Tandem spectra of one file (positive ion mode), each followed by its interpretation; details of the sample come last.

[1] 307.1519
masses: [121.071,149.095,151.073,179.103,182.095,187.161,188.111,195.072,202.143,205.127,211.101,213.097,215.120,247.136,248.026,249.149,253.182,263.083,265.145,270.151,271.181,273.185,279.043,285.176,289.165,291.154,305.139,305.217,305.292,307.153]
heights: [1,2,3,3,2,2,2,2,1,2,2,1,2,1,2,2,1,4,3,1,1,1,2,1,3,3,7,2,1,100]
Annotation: Tentative composition C15H24NaO5+. This scan alone may not settle the call. RT = 3.1 min

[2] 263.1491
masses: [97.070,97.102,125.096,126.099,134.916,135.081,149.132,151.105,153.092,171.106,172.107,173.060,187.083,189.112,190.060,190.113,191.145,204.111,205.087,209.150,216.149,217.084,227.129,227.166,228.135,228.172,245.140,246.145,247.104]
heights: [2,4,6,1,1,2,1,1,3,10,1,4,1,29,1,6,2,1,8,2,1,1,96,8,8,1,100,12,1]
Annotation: The ion is C12H23O6+. This scan alone may not settle the call. RT = 3.0 min

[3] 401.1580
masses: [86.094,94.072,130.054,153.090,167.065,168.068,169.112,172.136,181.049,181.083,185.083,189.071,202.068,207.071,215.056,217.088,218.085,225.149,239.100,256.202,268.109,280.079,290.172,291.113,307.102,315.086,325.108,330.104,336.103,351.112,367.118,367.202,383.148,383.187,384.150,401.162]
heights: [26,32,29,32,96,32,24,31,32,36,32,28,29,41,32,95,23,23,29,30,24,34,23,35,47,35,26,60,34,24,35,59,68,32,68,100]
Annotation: Neutral losses: H2O to 383.148. RT = 3.0 min

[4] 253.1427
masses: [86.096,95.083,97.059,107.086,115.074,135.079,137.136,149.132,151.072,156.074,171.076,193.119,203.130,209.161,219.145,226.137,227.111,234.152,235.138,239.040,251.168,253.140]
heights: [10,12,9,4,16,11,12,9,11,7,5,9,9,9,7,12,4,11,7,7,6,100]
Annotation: Neutral losses: C6H10O4 to 107.086. Fragments with one fitting formula: 149.132 C11H17+, 107.086 C8H11+, 86.096 C5H12N+. RT = 3.0 min

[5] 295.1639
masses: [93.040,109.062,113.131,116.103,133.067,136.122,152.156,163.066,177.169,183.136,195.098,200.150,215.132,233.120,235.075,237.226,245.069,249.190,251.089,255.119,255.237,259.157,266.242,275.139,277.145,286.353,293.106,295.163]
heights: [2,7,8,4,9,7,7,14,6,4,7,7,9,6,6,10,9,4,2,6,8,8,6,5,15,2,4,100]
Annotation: Tentative composition C15H23N2O4+. This scan alone may not settle the call. RT = 3.1 min

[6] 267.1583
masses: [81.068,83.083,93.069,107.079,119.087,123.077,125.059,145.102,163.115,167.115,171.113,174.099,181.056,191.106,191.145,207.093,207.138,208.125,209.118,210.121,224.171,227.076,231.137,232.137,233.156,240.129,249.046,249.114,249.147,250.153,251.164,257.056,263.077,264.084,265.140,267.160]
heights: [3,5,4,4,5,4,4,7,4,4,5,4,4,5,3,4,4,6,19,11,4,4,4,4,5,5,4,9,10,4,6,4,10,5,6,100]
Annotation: Ion C15H23O4+, likely [M+H]+ of C15H22O4; structure open. RT = 3.1 min

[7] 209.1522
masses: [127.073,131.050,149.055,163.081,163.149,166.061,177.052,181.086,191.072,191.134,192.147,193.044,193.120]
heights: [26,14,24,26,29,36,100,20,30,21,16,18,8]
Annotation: Tentative composition C13H21O2+. This scan alone may not settle the call. RT = 3.0 min

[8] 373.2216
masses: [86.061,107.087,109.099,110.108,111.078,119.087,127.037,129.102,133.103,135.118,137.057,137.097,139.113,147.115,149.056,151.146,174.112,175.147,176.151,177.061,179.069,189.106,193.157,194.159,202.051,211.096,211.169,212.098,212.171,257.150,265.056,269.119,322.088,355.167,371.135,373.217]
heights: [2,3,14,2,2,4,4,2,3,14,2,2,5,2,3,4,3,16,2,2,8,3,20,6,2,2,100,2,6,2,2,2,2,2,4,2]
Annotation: Ion C19H33O7+, likely [M+H]+ of C19H32O7; structure open. This scan alone may not settle the call. Confidence 0.86. RT = 3.1 min.
Peak assignments: 135.118 C10H15+; 175.147 C13H19+ (loss of C6H14O7); 179.069 C10H11O3+ (loss of C9H22O4); 211.169 C13H23O2+ (loss of C6H10O5); 373.217 precursor

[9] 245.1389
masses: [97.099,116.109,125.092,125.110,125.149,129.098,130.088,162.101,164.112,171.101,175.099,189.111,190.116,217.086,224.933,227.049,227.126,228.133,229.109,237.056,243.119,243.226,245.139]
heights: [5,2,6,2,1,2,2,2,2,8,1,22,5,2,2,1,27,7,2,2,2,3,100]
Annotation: Tentative composition C12H21O5+. This scan alone may not settle the call. Confidence 0.83. RT = 3.0 min.
Peak assignments: 171.101 C9H15O3+ (loss of C3H6O2); 189.111 C9H17O4+ (loss of C3H4O); 227.126 C12H19O4+ (loss of H2O); 245.139 precursor

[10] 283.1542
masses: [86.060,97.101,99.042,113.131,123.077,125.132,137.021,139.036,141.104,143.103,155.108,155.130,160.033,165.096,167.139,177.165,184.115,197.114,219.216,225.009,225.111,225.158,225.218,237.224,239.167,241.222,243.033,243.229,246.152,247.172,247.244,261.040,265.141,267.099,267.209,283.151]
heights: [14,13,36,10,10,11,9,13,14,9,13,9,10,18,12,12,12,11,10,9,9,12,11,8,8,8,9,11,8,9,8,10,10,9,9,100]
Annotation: Fragments with one fitting formula: 125.132 C9H17+, 97.101 C7H13+, 86.060 C4H8NO+. RT = 3.1 min

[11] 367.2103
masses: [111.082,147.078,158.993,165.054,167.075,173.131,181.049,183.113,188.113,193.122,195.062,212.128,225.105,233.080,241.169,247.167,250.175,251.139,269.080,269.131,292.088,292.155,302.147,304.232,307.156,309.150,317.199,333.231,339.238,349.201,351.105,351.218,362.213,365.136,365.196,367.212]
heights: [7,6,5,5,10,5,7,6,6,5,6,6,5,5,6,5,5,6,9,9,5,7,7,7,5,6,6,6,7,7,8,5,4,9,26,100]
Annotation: Tentative composition C18H32NaO6+. This scan alone may not settle the call. RT = 3.1 min

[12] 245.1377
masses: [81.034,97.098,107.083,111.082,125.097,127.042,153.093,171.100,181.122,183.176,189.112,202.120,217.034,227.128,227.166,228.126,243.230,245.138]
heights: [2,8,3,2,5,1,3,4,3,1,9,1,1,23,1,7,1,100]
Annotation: The ion is C12H21O5+. This scan alone may not settle the call. Confidence 0.97. RT = 3.0 min.
Peak assignments: 81.034 C5H5O+ (loss of C7H16O4); 125.097 C8H13O+ (loss of C4H8O4); 171.100 C9H15O3+ (loss of C3H6O2); 181.122 C11H17O2+ (loss of CH2O2 + H2O); 189.112 C9H17O4+ (loss of C3H4O); 227.128 C12H19O4+ (loss of H2O); 245.138 precursor

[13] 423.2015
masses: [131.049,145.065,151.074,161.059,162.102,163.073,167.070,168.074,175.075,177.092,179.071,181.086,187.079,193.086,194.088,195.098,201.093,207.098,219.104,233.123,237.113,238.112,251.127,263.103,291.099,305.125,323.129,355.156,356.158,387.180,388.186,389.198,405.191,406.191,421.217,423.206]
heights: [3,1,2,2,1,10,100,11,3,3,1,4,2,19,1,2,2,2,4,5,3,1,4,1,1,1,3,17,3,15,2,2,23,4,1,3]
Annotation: [M+H]+ of C22H30O8; best candidate, uncertain: 5,5'-Dimethoxysecoisolariciresinol, COc1cc(CC(CO)C(CO)Cc2cc(OC)c(O)c(OC)c2)cc(OC)c1O. Confidence 0.58. RT = 3.0 min.
Chance of each structure for C22H30O8 [M+H]+: 5,5'-Dimethoxysecoisolariciresinol, COc1cc(CC(CO)C(CO)Cc2cc(OC)c(O)c(OC)c2)cc(OC)c1O (58%); something else (42%)
Peak assignments: 167.070 C9H11O3+; 193.086 C11H13O3+; 251.127 C14H19O4+ (loss of C8H12O4); 355.156 C21H23O5+ (loss of CH8O3); 387.180 C22H27O6+ (loss of 2 H2O); 405.191 C22H29O7+ (loss of H2O); 423.206 precursor

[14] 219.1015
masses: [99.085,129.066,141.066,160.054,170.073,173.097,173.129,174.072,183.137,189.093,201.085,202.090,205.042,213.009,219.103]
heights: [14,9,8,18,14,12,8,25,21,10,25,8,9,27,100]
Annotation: The ion is C13H15O3+. This scan alone may not settle the call. RT = 2.9 min

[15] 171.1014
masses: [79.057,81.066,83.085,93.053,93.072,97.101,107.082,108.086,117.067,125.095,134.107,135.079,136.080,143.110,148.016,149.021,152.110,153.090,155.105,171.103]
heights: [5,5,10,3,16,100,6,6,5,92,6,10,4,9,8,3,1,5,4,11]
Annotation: The ion is C9H15O3+. This scan alone may not settle the call. Confidence 0.98. RT = 3.1 min.
Peak assignments: 83.085 C6H11+ (loss of C3H4O3); 97.101 C7H13+ (loss of C2H2O3); 125.095 C8H13O+ (loss of CH2O2); 153.090 C9H13O2+ (loss of H2O); 171.103 precursor

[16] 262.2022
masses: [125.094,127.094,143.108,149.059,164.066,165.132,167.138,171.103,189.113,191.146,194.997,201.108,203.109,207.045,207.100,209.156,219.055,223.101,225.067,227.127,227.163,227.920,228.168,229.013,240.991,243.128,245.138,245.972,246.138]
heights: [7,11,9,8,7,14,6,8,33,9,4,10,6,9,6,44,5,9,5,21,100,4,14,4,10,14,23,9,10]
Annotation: The ion is C13H28NO4+. This scan alone may not settle the call. RT = 2.9 min

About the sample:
Source: Homo sapiens
MS platform: maXis
Study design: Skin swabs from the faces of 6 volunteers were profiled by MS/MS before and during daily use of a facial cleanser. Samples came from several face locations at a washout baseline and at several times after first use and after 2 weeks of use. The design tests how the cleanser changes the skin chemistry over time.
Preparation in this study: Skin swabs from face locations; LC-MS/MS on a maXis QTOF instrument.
Treatment: Colgate facial cleanser
Time: day 14, 24 hours after use
Material: facial skin swab
Title: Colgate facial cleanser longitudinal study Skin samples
